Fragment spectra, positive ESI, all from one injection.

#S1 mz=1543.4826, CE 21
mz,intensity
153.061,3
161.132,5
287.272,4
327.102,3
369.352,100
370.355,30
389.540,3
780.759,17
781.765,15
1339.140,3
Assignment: A weak lead: CE 26:1, C53H94O2, [2M+NH4]+. Another ion of the same compound would help confirm this. Confidence 0.69. Observed at 14.1 min.
Assigned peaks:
  369.352: C27H45+
  161.132: C12H17+

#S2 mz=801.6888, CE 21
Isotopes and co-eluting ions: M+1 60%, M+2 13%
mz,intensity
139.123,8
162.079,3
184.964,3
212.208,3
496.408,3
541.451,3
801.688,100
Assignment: Tentative composition C53H94KO2+. Another ion of the same compound would help confirm this. Observed at 14.1 min.

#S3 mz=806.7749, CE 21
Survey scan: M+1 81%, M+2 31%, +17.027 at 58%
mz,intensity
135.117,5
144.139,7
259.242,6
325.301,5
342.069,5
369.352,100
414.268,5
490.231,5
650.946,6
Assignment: Likely formula C55H96O2 ([M+NH4]+, ion C55H100NO2+). Likely class: Steroids and steroid derivatives. This scan alone may not settle the call. Confidence 0.90. Observed at 14.2 min.
Assigned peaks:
  369.352: C27H45+
  259.242: C19H31+
  135.117: C10H15+

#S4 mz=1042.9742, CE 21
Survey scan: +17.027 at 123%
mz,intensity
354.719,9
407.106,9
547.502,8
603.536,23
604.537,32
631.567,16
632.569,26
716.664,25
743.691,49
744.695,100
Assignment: Tentative composition C67H128NO6+. Observed at 14.2 min.

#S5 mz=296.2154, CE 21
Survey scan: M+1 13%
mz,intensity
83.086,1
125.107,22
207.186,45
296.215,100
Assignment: Tentative composition C16H30N3S+. Confidence 0.52. Observed at 14.3 min.
Assigned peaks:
  296.215: C16H30N3S+ (precursor)
  207.186: C13H23N2+ loss of C3H7NS
  125.107: C7H13N2+

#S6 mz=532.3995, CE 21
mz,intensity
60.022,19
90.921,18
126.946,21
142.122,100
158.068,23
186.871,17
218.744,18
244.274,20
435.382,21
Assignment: Not annotated. The spectrum may be mixed. Observed at 14.3 min.

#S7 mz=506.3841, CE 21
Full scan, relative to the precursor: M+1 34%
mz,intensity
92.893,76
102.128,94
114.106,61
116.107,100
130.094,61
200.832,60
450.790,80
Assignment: Ion formula C30H52NO5+; adduct and structure open. Some main peaks are unassigned, so the spectrum may be mixed. Observed at 14.3 min.

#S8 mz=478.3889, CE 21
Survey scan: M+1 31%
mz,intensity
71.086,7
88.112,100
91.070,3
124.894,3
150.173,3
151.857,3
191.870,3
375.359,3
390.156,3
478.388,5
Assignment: Tentative composition C29H52NO4+. This scan alone may not settle the call. Confidence 0.84. Observed at 14.3 min.
Assigned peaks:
  478.388: C29H52NO4+ (precursor)
  88.112: C5H14N+
  71.086: C5H11+

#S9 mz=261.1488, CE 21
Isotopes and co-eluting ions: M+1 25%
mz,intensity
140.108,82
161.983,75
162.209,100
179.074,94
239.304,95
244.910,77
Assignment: Tentative composition C16H21O3+. Another ion of the same compound would help confirm this. Observed at 14.3 min.

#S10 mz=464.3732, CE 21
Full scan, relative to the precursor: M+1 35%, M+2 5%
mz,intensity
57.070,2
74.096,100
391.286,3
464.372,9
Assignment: Tentative composition C28H50NO4+. Confidence 0.71. Observed at 14.3 min.
Assigned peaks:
  464.372: C28H50NO4+ (precursor)
  74.096: C4H12N+

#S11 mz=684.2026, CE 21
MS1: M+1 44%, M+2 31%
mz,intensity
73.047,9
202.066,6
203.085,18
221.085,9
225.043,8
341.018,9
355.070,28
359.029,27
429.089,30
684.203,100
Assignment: Likely siloxane background ion. Confidence 0.95. Observed at 14.4 min.

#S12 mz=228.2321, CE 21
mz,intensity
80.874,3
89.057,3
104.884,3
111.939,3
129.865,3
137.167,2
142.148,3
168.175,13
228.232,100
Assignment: Tentative composition C14H30NO+. Observed at 14.4 min.

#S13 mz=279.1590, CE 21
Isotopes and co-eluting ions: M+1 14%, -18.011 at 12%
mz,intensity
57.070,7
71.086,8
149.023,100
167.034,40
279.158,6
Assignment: [M+H]+ of C16H22O4; best candidate, uncertain: MEHP, CCCCC(CC)COC(=O)c1ccccc1C(=O)O. Likely class: Benzene and substituted derivatives. Confidence 0.67. Observed at 14.4 min.
Structure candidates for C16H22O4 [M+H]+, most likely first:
  MEHP, CCCCC(CC)COC(=O)c1ccccc1C(=O)O, p=0.67
  Octyl hydrogen phthalate, CCCCCCCCOC(=O)c1ccccc1C(=O)O, p=0.04
  something else, p=0.29
Assigned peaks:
  279.158: C16H23O4+ (precursor)
  167.034: C8H7O4+
  149.023: C8H5O3+
  71.086: C5H11+
  57.070: C4H9+

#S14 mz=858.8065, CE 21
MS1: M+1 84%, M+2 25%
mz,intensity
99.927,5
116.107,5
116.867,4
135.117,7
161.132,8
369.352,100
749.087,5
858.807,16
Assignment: A weak lead: CE 32:4, C59H100O2, [M+NH4]+. Confidence 0.63. Observed at 14.4 min.
Assigned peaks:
  858.807: C59H104NO2+ (precursor)
  369.352: C27H45+
  161.132: C12H17+
  135.117: C10H15+

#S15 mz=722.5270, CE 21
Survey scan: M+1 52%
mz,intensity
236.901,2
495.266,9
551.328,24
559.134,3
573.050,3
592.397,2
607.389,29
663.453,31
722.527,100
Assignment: Losses from the precursor: C3H9N to 663.453. Candidate ion formulas, none certain: C45H73NO4P+ (75% of fragment height). Observed at 14.4 min.

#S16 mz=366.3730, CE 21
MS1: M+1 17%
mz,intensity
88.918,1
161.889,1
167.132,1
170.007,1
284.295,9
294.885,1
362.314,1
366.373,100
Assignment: Tentative composition C24H48NO+. Confidence 0.74. Observed at 14.4 min.
Structure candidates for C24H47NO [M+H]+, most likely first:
  N-cyclohexyloctadecanamide, CCCCCCCCCCCCCCCCCC(=O)NC1CCCCC1, p=0.11
  something else, p=0.89
Assigned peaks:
  366.373: C24H48NO+ (precursor)
  284.295: C18H38NO+ loss of C6H10

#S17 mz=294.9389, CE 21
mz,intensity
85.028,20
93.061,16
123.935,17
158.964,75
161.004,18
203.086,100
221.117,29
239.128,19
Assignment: Probably not a sample metabolite as such: salt cluster ion, C4O4F6Na3+. This scan alone may not settle the call. Confidence 0.94. Observed at 14.4 min.

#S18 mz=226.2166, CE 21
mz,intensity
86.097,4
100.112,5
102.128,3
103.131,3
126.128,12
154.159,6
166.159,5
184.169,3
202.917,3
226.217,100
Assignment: Tentative composition C14H28NO+. Confidence 0.84. The spectrum may be mixed. Observed at 14.4 min.
Assigned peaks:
  226.217: C14H28NO+ (precursor)
  184.169: C11H22NO+ loss of C3H6
  166.159: C11H20N+ loss of C3H8O
  154.159: C10H20N+ loss of C4H8O
  126.128: C8H16N+
  102.128: C6H16N+
  100.112: C6H14N+
  86.097: C5H12N+

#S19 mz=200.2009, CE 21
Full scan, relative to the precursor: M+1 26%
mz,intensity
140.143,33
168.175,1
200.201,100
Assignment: Likely formula C12H25NO ([M+H]+, ion C12H26NO+). Confidence 0.76. Observed at 14.4 min.
Assigned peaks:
  200.201: C12H26NO+ (precursor)
  140.143: C9H18N+ loss of C3H8O

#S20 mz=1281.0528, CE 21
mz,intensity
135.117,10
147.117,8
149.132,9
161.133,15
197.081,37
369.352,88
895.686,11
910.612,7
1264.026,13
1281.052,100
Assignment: Losses from the precursor: NH3 to 1264.026. Observed at 14.5 min.

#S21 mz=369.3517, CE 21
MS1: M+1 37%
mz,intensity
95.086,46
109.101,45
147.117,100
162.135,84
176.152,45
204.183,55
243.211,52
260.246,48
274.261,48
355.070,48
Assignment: Ion formula C27H45+; adduct and structure open. This scan alone may not settle the call. Some main peaks are unassigned, so the spectrum may be mixed. Observed at 14.5 min.

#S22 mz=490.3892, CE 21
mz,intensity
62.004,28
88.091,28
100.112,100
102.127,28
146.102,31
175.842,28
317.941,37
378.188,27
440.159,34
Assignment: Tentative composition C30H52NO4+. Some main peaks are unassigned, so the spectrum may be mixed. Observed at 14.5 min.

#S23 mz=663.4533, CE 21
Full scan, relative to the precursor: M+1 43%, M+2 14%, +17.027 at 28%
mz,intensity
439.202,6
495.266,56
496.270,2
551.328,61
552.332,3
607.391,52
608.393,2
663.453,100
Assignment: Likely Tris(2,4-di-tert-butylphenyl)phosphate, CC(C)(C)c1ccc(OP(=O)(Oc2ccc(C(C)(C)C)cc2C(C)(C)C)Oc2ccc(C(C)(C)C)cc2C(C)(C)C)c(C(C)(C)C)c1 (C42H63O4P, [M+H]+). Likely class: Organic phosphoric acids and derivatives. Confidence 0.81. Observed at 14.5 min.
Structure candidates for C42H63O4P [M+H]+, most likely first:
  Tris(2,4-di-tert-butylphenyl)phosphate, CC(C)(C)c1ccc(OP(=O)(Oc2ccc(C(C)(C)C)cc2C(C)(C)C)Oc2ccc(C(C)(C)C)cc2C(C)(C)C)c(C(C)(C)C)c1, p=0.81
  something else, p=0.19
Assigned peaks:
  663.453: C42H64O4P+ (precursor)
  607.391: C38H56O4P+ loss of C4H8
  551.328: C34H48O4P+
  495.266: C30H40O4P+
  439.202: C26H32O4P+

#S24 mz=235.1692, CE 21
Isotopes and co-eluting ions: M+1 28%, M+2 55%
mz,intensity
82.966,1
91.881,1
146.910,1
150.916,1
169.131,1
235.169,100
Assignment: Tentative composition C15H23O2+. This scan alone may not settle the call. Observed at 14.5 min.

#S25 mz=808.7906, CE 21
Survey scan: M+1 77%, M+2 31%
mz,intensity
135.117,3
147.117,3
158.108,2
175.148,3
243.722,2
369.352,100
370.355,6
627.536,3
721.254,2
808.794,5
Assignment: A weak lead: CE 28:1, C55H98O2, [M+NH4]+. Confidence 0.63. Observed at 14.5 min.
Assigned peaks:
  808.794: C55H102NO2+ (precursor)
  369.352: C27H45+

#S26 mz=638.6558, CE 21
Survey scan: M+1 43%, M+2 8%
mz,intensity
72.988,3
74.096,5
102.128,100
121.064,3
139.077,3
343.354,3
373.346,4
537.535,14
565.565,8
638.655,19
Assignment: Candidate ion formulas, none certain: C40H84N3O2+ (64% of fragment height). Observed at 14.5 min.

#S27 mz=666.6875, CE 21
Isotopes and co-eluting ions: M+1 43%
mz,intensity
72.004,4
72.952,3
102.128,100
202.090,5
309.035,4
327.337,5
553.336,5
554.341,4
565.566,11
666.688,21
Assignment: Candidate ion formulas, none certain: C42H88N3O2+ (50% of fragment height). Observed at 14.5 min.

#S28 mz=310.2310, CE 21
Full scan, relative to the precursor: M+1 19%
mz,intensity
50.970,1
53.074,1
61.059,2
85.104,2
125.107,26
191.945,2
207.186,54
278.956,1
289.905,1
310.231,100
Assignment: [M+H]+ of C17H31N3S; best candidate, uncertain: N,N'-dicyclohexylthiomorpholine-4-carboximidamide, C1CCC(N=C(NC2CCCCC2)N2CCSCC2)CC1. Confidence 0.56. Observed at 14.5 min.
Structure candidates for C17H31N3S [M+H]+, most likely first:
  N,N'-dicyclohexylthiomorpholine-4-carboximidamide, C1CCC(N=C(NC2CCCCC2)N2CCSCC2)CC1, p=0.56
  something else, p=0.44
Assigned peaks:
  310.231: C17H32N3S+ (precursor)
  207.186: C13H23N2+
  125.107: C7H13N2+

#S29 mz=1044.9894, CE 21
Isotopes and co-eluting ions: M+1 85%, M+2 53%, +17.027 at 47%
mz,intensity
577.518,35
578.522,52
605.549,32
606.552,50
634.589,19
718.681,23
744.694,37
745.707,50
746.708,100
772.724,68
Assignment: Tentative composition C67H130NO6+. Observed at 14.5 min.

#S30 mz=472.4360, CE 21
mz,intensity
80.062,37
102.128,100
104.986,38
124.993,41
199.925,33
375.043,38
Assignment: Tentative composition C28H58NO4+. Some main peaks are unassigned, so the spectrum may be mixed. Observed at 14.6 min.

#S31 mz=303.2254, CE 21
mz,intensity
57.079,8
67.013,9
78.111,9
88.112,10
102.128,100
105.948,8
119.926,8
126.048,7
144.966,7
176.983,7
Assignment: No annotation. Observed at 14.6 min.

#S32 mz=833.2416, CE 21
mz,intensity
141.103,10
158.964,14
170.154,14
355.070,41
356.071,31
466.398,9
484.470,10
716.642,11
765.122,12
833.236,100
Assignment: No annotation. Observed at 14.6 min.

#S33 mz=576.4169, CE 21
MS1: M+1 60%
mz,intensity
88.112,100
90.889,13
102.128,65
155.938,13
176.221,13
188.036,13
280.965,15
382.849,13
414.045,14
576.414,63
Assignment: No confident match or formula. Observed at 14.6 min.

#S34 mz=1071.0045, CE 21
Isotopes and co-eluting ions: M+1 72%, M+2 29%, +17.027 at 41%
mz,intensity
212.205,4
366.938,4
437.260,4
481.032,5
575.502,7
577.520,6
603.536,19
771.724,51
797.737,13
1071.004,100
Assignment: Tentative composition C69H132NO6+. Observed at 14.6 min.
Assigned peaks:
  1071.004: C69H132NO6+ (precursor)
  797.737: C53H97O4+
  771.724: C51H95O4+
  603.536: C39H71O4+

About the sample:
Organism or sample type: Homo sapiens; human cytomegalovirus
MS platform: Thermo Orbitrap Exploris 240
This injection: treatment: HCMV infection with phosphonoacetic acid; time: 72 hours post infection; strain: primary human foreskin fibroblasts (HFF); material: cultured primary fibroblast cells; method: positive mode, reversed phase C18; dose: 100 ug/mL
Title: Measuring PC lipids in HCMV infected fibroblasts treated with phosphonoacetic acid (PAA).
